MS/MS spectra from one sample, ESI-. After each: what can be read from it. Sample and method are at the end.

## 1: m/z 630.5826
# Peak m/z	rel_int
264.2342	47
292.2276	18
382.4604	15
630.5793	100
Likely the lipid Cer 41:3;O2 (C41H77NO3, [M-H]-). (p = 0.72). RT = 19.3 min Energy setting: 30.
Assigned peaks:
m/z 264.2342 C17H30NO-
m/z 292.2276 C18H30NO2-
m/z 630.5793 precursor

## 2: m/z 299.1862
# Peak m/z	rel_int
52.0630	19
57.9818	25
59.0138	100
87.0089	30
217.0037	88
Ion formula probably C16H27O5-. A better scan would help confirm this. The spectrum may be mixed. RT = 19.3 min Energy setting: 30.

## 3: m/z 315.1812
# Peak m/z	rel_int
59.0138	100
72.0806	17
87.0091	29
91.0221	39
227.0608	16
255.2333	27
The ion is C16H27O6-. A better scan would help confirm this. (p = 0.90) The spectrum may be mixed. RT = 19.3 min Energy setting: 30.
Assigned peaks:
m/z 59.0138 C2H3O2-
m/z 87.0091 C3H3O3-

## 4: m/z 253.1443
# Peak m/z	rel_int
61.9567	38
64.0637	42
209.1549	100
C14H21O4-; most likely C14H22O4 as [M-H]-. No structure assigned. (p = 0.74) The spectrum may be mixed. RT = 19.3 min Energy setting: 30.
Assigned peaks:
m/z 209.1549 C13H21O2- (loss of CO2)
Chance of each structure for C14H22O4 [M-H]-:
C=C1C(=O)OC(CCCCCCCC)C1C(=O)O, p=26%
4-methyl-2-octyl-5-oxo-2H-furan-3-carboxylic acid, CCCCCCCCC1OC(=O)C(C)=C1C(=O)O, p=4%
not listed, p=70%

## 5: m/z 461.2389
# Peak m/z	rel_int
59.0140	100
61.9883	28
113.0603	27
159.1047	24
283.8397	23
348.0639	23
Ion formula probably C22H37O10-. (p = 0.66) The spectrum may be mixed. RT = 19.3 min Energy setting: 30.
Assigned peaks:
m/z 59.0140 C2H3O2-
m/z 113.0603 C6H9O2-

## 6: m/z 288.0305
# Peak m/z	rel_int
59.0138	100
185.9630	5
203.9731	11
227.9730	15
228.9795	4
Ranked ion formulas (unconfirmed): C11H12Cl2N3O2-, score 0.27. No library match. The spectrum may be mixed. RT = 19.3 min Energy setting: 30.

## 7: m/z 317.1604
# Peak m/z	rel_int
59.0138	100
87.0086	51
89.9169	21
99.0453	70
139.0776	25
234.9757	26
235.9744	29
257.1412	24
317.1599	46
Ion formula probably C15H25O7-. (p = 0.84). RT = 19.3 min Energy setting: 30.
Assigned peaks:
m/z 59.0138 C2H3O2-
m/z 87.0086 C3H3O3-
m/z 99.0453 C5H7O2-
m/z 317.1599 precursor

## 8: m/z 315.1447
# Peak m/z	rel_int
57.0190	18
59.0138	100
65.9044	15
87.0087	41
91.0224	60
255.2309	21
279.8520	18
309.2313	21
Ion formula probably C15H23O7-. A better scan would help confirm this. RT = 19.3 min Energy setting: 30.

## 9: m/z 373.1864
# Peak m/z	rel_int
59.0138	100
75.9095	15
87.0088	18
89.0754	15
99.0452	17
Ion formula probably C18H29O8-. (p = 0.90). RT = 19.3 min Energy setting: 30.
Assigned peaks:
m/z 59.0138 C2H3O2-
m/z 87.0088 C3H3O3-
m/z 99.0452 C5H7O2-

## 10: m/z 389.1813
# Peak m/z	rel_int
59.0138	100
Ion formula probably C18H29O9-. (p = 0.67) The spectrum may be mixed. RT = 19.3 min Energy setting: 30.
Assigned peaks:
m/z 59.0138 C2H3O2-

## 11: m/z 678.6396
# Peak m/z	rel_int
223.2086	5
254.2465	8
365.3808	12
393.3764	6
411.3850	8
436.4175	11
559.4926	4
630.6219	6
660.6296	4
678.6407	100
The ion is C43H84NO4-. A better scan would help confirm this. RT = 19.3 min Energy setting: 30.

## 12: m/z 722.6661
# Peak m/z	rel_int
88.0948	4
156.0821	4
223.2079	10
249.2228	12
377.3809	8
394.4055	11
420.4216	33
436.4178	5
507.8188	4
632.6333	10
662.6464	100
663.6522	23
C45H88NO5-; most likely C43H85NO3 as [M+CH3COO]-. No structure assigned. (p = 0.98). RT = 19.3 min Energy setting: 30.
Assigned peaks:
m/z 249.2228 C17H29O-
m/z 394.4055 C26H52NO-
m/z 420.4216 C28H54NO-
m/z 632.6333 C42H82NO2- (loss of C3H6O3)
m/z 662.6464 C43H84NO3- (loss of C2H4O2)

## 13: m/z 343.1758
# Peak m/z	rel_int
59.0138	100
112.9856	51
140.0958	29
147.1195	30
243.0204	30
Ion formula probably C17H27O7-. The spectrum may be mixed. RT = 19.3 min Energy setting: 30.

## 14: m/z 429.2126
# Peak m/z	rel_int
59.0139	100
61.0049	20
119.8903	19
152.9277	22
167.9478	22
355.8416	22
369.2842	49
Ion formula probably C21H33O9-. This ion alone may not settle the call. Much of the strong signal is not assigned to this ion. The spectrum may be mixed. RT = 19.3 min Energy setting: 30.

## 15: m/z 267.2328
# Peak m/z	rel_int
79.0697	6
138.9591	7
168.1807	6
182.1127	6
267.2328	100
Ion formula probably C17H31O2-. This ion alone may not settle the call. RT = 19.3 min Energy setting: 30.

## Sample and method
Organism: Caenorhabditis elegans
MS platform: Thermo Orbitrap ID-X Tribrid
This injection: time: day 1 adult; material: whole worms (day 1 adults); method: negative mode lipidomics, C18; medium: NGM plates with OP50, 51 mM NaCl; genotype: wild type; chromatography: Reversed phase; Thermo Accucore Vanquish C18+ UHPLC (100 x 2.1mm, 1.5um)
Project: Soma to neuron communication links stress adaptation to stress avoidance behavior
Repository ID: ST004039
